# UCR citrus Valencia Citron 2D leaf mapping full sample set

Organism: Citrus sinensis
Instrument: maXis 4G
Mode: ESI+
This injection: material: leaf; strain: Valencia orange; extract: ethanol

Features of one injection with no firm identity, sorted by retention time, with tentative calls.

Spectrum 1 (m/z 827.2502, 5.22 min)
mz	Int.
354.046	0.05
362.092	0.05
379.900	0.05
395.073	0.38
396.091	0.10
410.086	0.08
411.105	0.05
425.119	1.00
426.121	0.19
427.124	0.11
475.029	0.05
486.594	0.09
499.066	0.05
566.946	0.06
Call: Tentatively Nobiletin, COc1ccc(-c2cc(=O)c3c(OC)c(OC)c(OC)c(OC)c3o2)cc1OC or a related isomer (C21H22O8, [2M+Na]+). Another ion of the same compound would help confirm this.

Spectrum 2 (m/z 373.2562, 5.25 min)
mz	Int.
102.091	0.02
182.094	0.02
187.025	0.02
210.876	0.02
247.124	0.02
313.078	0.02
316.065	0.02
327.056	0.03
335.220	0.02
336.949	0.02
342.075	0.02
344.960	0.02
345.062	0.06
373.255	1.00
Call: Tentative composition C18H38NaO6+. Another ion of the same compound would help confirm this.

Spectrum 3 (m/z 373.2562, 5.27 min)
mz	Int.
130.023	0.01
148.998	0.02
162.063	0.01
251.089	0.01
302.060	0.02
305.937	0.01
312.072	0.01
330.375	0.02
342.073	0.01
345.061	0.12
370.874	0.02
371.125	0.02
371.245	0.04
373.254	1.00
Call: Tentative composition C18H38NaO6+. Another ion of the same compound would help confirm this.

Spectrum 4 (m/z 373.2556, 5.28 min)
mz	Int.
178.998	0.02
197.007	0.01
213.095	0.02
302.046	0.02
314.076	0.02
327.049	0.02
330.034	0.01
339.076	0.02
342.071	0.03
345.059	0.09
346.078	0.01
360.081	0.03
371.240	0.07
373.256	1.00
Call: Tentative composition C18H38NaO6+. Another ion of the same compound would help confirm this.

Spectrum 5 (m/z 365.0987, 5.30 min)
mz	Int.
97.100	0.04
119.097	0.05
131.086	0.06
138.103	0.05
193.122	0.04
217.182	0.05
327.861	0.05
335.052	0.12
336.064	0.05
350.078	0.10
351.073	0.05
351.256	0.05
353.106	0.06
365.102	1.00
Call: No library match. Tentative formulas, best first: C14H22O9P+ (score 0.18, explains 49%).

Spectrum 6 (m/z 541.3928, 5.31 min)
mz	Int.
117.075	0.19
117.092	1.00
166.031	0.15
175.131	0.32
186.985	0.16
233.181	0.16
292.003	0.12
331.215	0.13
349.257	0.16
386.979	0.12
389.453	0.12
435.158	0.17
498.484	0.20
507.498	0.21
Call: Tentative composition C27H57O10+.

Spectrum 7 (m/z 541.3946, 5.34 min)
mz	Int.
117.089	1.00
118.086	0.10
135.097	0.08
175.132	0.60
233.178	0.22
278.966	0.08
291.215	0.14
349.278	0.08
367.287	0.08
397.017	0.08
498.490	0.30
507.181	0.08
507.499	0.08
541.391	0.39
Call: [M+H]+ of C27H56O10, probably PPG (9), CC(O)COC(C)COC(C)COC(C)COC(C)COC(C)COC(C)COC(C)COC(C)CO.
Peaks:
541.391 C27H57O10+ precursor
291.215 C15H31O5+
175.132 C9H19O3+
117.089 C6H13O2+
Possible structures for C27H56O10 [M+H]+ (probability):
PPG (9), CC(O)COC(C)COC(C)COC(C)COC(C)COC(C)COC(C)COC(C)COC(C)CO, p=83%
none of these, p=17%

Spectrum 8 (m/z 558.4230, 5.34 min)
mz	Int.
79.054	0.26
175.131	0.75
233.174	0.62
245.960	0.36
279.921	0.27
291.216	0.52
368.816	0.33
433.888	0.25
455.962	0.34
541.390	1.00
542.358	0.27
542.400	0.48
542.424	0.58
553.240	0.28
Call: Ion formula C27H60NO10+; adduct and structure open. This scan alone may not settle the call.

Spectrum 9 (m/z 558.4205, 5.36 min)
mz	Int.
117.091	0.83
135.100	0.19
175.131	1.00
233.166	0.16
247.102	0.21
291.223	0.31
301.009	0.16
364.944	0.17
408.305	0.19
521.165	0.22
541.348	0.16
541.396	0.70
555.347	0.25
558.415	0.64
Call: Tentative composition C27H60NO10+. Another ion of the same compound would help confirm this.
Peaks:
558.415 C27H60NO10+ precursor
541.396 C27H57O10+ (loss of NH3)
175.131 C9H19O3+
135.100 C6H15O3+
117.091 C6H13O2+

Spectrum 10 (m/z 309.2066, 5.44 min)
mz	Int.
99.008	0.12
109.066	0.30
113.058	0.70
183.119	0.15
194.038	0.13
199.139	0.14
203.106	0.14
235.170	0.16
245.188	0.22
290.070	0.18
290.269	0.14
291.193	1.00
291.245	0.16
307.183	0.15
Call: Tentative composition C18H29O4+. Some main peaks are unassigned, so the spectrum may be mixed.

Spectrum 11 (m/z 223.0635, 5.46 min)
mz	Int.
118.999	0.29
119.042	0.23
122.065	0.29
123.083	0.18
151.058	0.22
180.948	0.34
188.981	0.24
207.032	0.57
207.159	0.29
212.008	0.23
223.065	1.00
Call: Reads as metal adduct ion. This scan alone may not settle the call.

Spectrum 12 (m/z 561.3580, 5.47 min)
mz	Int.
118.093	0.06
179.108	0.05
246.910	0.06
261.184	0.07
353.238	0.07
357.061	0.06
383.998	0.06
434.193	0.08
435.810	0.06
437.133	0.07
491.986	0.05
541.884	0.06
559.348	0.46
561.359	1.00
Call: Tentative composition C27H54NaO10+. Another ion of the same compound would help confirm this.

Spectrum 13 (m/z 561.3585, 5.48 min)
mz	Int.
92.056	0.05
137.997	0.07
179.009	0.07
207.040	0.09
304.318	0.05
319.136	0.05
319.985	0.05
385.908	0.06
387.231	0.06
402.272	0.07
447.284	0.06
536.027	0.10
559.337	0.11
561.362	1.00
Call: Tentative composition C27H54NaO10+. Another ion of the same compound would help confirm this.

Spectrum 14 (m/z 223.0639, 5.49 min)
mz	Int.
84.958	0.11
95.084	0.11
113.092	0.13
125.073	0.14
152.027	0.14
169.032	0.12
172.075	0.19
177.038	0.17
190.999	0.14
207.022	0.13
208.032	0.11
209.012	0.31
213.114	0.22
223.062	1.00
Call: Reads as metal adduct ion. This scan alone may not settle the call.

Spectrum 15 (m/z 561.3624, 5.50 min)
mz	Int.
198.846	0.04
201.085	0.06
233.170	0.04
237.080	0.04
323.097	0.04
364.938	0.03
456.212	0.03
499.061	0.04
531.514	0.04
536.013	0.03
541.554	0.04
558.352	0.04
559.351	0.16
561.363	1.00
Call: Tentative composition C27H54NaO10+. Another ion of the same compound would help confirm this.

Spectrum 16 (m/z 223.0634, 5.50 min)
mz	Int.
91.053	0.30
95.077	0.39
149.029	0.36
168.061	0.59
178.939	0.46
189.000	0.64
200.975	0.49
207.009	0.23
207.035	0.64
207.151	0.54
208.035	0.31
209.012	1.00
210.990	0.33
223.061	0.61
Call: Reads as metal adduct ion. This scan alone may not settle the call.

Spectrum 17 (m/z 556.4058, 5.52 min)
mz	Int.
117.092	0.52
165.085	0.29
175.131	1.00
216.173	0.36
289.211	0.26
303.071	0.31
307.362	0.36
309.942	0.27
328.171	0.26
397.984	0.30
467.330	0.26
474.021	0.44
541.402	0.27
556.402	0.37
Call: Tentative composition C27H58NO10+. Another ion of the same compound would help confirm this. Some main peaks are unassigned, so the spectrum may be mixed.

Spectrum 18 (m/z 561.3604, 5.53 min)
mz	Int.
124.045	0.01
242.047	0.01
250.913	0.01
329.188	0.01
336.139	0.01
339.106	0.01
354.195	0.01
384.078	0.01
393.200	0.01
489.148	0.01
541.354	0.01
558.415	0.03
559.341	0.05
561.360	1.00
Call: Tentative composition C27H54NaO10+. Another ion of the same compound would help confirm this.

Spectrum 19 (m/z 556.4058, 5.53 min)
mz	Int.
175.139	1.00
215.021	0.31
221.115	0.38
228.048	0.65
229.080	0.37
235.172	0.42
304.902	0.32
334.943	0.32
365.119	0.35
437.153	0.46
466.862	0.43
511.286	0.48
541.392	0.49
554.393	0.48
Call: Tentative composition C27H58NO10+. Another ion of the same compound would help confirm this. Some main peaks are unassigned, so the spectrum may be mixed.

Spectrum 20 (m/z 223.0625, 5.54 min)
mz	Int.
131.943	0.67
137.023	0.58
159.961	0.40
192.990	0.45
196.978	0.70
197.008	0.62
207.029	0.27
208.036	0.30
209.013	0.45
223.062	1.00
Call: Reads as metal adduct ion. This scan alone may not settle the call.

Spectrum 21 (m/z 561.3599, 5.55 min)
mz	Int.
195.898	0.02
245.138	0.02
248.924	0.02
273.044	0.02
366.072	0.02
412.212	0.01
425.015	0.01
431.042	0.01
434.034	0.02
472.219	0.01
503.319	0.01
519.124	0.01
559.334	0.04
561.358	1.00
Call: Tentative composition C27H54NaO10+. Another ion of the same compound would help confirm this.

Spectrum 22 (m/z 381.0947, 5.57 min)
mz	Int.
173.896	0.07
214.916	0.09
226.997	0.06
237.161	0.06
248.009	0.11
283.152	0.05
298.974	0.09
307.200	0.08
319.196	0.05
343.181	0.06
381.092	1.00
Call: Tentative composition C19H18NaO7+. This scan alone may not settle the call.

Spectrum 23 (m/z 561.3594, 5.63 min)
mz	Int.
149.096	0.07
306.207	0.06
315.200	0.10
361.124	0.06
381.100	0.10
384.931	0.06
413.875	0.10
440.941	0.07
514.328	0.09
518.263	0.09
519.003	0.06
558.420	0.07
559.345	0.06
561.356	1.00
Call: Tentative composition C27H54NaO10+. Another ion of the same compound would help confirm this.

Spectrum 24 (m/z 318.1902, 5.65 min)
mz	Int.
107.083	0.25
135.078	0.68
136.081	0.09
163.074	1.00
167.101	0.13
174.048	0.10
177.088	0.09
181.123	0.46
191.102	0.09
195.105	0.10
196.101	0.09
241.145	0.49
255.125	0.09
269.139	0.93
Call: C15H28NO6+; most likely C15H24O6 as [M+NH4]+. No structure assigned. This scan alone may not settle the call.
Peaks:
269.139 C14H21O5+ (loss of CH7NO)
181.123 C11H17O2+ (loss of C4H11NO4)
163.074 C10H11O2+ (loss of C5H17NO4)

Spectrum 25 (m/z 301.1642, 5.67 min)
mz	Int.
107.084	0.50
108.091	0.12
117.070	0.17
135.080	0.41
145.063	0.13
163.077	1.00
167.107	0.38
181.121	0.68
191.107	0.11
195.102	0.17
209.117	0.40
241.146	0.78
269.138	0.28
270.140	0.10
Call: C15H25O6+; most likely C15H24O6 as [M+H]+. No structure assigned. This scan alone may not settle the call.
Peaks:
269.138 C14H21O5+ (loss of CH4O)
209.117 C12H17O3+ (loss of C3H8O3)
195.102 C11H15O3+ (loss of C4H10O3)
191.107 C12H15O2+ (loss of C3H10O4)
181.121 C11H17O2+ (loss of C4H8O4)
167.107 C10H15O2+ (loss of C5H10O4)
135.080 C9H11O+ (loss of C6H14O5)
117.070 C9H9+ (loss of C6H16O6)

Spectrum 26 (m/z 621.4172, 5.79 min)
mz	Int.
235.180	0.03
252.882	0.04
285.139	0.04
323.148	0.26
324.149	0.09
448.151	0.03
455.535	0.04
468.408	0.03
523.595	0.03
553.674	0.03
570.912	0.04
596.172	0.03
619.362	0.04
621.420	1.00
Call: Ion formula C30H62NaO11+; adduct and structure open. Another ion of the same compound would help confirm this.

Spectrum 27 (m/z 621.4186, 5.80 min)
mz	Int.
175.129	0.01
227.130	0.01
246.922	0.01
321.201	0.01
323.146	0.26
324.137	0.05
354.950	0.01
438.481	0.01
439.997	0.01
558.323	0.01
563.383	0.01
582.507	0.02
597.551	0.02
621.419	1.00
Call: Tentatively PPG (10), CC(O)COC(C)COC(C)COC(C)COC(C)COC(C)COC(C)COC(C)COC(C)COC(C)CO (C30H62O11, [M+Na]+). Another ion of the same compound would help confirm this.

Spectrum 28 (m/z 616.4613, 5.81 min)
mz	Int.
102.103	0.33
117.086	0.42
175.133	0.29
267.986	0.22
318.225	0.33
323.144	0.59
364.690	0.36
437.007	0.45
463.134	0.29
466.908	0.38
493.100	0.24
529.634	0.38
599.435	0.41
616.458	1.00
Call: Tentative composition C30H66NO11+. Another ion of the same compound would help confirm this.

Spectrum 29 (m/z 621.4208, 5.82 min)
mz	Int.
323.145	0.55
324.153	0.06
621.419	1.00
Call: Tentatively PPG (10), CC(O)COC(C)COC(C)COC(C)COC(C)COC(C)COC(C)COC(C)COC(C)COC(C)CO (C30H62O11, [M+Na]+). Another ion of the same compound would help confirm this.
